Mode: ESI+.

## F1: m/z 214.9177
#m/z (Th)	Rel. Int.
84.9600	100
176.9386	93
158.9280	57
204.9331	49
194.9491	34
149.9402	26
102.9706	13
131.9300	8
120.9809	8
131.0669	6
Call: Likely inorganic or metal-containing ion. Retention time: 10 s.

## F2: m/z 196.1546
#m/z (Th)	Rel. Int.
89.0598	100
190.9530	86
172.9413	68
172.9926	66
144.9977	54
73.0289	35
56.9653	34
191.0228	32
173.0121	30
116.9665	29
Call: [M+NH4]+ of C8H18O4; best candidate, uncertain: 2-[2-(2-Ethoxyethoxy)ethoxy]ethanol, CCOCCOCCOCCO. Much of the strong signal is not assigned to this ion. Retention time: 24 s.

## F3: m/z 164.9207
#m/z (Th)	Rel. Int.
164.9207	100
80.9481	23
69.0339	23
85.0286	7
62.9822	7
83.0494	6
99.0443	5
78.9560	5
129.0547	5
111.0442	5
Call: Unassigned. Retention time: 16 s.

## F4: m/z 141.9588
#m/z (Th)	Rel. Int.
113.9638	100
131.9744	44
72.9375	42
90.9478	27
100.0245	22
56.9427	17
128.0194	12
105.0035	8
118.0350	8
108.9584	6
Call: Likely iron adduct ion: FeC3H4NO2+. Retention time: 23 s.

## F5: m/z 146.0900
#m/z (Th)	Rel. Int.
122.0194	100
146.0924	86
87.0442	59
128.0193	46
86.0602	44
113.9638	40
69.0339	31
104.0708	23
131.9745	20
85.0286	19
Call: Ion C5H12N3O2+, likely [M+H]+ of C5H11N3O2; structure open. Retention time: 19 s.

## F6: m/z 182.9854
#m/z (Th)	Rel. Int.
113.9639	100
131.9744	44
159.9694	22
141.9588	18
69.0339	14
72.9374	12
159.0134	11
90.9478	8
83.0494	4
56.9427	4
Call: Likely inorganic or metal-containing ion. Retention time: 19 s.

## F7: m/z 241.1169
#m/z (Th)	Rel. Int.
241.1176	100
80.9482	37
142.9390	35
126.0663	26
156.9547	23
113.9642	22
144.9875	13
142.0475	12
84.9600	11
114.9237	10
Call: Unknown. Retention time: 18 s.

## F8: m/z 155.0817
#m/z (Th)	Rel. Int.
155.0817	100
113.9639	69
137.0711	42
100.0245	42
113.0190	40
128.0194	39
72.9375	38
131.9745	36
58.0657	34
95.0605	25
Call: The ion is C7H11N2O2+. Much of the strong signal is not assigned to this ion. Retention time: 21 s.

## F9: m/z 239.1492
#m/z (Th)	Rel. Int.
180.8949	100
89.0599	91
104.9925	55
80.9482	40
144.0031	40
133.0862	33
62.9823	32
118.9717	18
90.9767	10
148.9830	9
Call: The ion is C10H23O6+. This scan alone may not settle the call. Much of the strong signal is not assigned to this ion. Retention time: 14 s.

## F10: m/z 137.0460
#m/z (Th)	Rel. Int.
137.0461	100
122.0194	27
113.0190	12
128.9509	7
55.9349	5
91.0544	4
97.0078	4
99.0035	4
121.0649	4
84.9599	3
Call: Ion C5H5N4O+, likely [M+H]+ of C5H4N4O; structure open. Retention time: 22 s.

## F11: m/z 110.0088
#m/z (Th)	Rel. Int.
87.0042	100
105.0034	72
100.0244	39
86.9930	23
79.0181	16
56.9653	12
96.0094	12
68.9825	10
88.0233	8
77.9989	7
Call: Likely magnesium adduct ion: MgC3H4NO2+. Retention time: 23 s.

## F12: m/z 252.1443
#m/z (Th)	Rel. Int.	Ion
104.1072	100	C5H14NO+
252.1444	100	C10H22NO6+ precursor
136.0620	29
80.9481	24
82.9452	17
132.1023	16	C6H14NO2+
84.9600	14
136.0759	6	C8H10NO+
118.0860	5	C5H12NO2+
210.9508	4
Call: Best ion formula, uncertain: C10H22NO6+. Another ion of the same compound would help confirm this. Retention time: 18 s.

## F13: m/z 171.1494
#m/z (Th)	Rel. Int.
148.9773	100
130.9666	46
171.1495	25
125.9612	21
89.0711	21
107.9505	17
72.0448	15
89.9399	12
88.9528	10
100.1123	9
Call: Best ion formula, uncertain: C9H19N2O+. Much of the strong signal is not assigned to this ion. Retention time: 11 s.

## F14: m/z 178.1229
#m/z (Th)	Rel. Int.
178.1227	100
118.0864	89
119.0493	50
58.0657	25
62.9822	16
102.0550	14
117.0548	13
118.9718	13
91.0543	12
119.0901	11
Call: Best ion formula, uncertain: C11H16NO+. Retention time: 16 s.

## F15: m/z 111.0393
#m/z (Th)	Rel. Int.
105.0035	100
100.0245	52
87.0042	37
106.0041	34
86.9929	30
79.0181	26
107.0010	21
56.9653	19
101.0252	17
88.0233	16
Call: No confident match or formula. Retention time: 19 s.

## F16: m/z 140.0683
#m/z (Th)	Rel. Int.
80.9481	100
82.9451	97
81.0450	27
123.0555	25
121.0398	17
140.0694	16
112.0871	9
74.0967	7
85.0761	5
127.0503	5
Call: By mass alone: 81.0450 C4H5N2+. Retention time: 17 s.

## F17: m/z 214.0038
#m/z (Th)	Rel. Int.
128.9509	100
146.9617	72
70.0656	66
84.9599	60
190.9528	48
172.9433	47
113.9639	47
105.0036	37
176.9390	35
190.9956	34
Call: Likely inorganic or metal-containing ion. Retention time: 20 s.

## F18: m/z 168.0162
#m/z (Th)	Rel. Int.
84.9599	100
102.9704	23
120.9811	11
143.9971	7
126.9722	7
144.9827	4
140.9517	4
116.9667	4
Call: Likely inorganic or metal-containing ion. Retention time: 11 s.

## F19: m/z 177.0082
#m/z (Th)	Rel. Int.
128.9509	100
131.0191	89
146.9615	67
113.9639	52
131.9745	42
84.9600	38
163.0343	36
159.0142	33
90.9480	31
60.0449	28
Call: Likely calcium adduct ion: CaC4H9O5+. This scan alone may not settle the call. Retention time: 21 s.

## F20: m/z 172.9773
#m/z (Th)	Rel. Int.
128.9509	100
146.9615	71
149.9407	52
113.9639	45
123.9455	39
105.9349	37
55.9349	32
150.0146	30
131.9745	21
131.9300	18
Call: Likely inorganic or metal-containing ion. Retention time: 20 s.

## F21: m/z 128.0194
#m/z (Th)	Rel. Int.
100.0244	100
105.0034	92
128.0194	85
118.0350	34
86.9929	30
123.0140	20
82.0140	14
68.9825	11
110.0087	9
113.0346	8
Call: Likely magnesium adduct ion: MgC3H6NO3+. Retention time: 21 s.

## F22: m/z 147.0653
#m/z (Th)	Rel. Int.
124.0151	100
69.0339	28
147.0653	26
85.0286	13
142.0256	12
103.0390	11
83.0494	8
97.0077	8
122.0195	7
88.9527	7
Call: The ion is C6H11O4+. Much of the strong signal is not assigned to this ion. Retention time: 14 s.

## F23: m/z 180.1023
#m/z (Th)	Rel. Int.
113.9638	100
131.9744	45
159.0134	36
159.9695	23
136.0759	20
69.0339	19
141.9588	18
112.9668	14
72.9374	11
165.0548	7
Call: Best ion formula, uncertain: C10H14NO2+. Much of the strong signal is not assigned to this ion. Retention time: 23 s.

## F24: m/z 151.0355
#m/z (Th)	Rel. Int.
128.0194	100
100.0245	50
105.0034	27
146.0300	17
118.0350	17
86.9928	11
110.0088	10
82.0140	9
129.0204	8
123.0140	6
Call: Likely magnesium adduct ion: MgC5H7N2O2+. Retention time: 21 s.

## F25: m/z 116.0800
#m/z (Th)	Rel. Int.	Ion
116.0819	100	C4H10N3O+ precursor
98.0714	76	C4H8N3+ (loss of H2O)
70.0655	21
60.0561	10
72.0559	9
74.0603	7	C3H8NO+ (loss of CH2N2)
57.0340	4	C3H5O+ (loss of CH5N3)
100.0758	3
Call: Ion C4H10N3O+, likely [M+H]+ of C4H9N3O; structure open. Retention time: 16 s.

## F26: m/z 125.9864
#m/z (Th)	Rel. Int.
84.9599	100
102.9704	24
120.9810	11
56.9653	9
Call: Likely calcium adduct ion: CaC3H4NO2+. Retention time: 22 s.

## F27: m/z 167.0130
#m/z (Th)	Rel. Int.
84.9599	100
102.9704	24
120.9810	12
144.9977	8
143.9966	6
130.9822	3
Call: Likely inorganic or metal-containing ion. Retention time: 22 s.

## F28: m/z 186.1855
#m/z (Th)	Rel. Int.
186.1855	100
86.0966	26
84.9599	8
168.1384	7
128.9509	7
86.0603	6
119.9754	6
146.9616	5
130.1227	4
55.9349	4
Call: Ion C11H24NO+, likely [M+H]+ of C11H23NO; structure open. Retention time: 23 s.

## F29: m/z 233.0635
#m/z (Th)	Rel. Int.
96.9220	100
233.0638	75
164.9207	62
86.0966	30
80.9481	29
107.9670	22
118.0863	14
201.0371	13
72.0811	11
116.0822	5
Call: Losses from the precursor: CH4O to 201.0371. Retention time: 15 s.

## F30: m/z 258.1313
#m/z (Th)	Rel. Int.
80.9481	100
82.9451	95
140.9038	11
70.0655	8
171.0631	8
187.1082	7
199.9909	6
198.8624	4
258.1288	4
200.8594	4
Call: Best ion formula, uncertain: C10H21NNaO5+. Another ion of the same compound would help confirm this. Much of the strong signal is not assigned to this ion. Retention time: 17 s.

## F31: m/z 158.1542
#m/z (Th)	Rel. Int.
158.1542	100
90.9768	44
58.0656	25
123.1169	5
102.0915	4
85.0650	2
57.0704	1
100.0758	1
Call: Ion C9H20NO+, likely [M+H]+ of C9H19NO; structure open. Retention time: 16 s.

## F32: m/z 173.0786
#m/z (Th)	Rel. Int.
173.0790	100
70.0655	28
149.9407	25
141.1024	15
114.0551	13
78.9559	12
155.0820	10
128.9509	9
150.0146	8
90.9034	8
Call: By mass alone: 114.0551 C5H8NO2+, 70.0655 C4H8N+. Retention time: 15 s.

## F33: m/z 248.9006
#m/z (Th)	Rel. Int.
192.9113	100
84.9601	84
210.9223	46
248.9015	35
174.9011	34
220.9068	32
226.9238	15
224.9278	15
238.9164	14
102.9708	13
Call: Likely inorganic or metal-containing ion. Retention time: 10 s.

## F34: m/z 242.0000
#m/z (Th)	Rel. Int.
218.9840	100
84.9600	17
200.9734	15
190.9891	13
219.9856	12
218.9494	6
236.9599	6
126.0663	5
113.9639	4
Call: Likely inorganic or metal-containing ion. Retention time: 22 s.

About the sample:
Source given for the study: environmental samples
Mass spectrometer: Q Exactive
Preparation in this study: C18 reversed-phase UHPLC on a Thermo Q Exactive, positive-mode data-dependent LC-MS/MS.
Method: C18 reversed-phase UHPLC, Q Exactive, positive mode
Study: EMP 500 Metabolomics
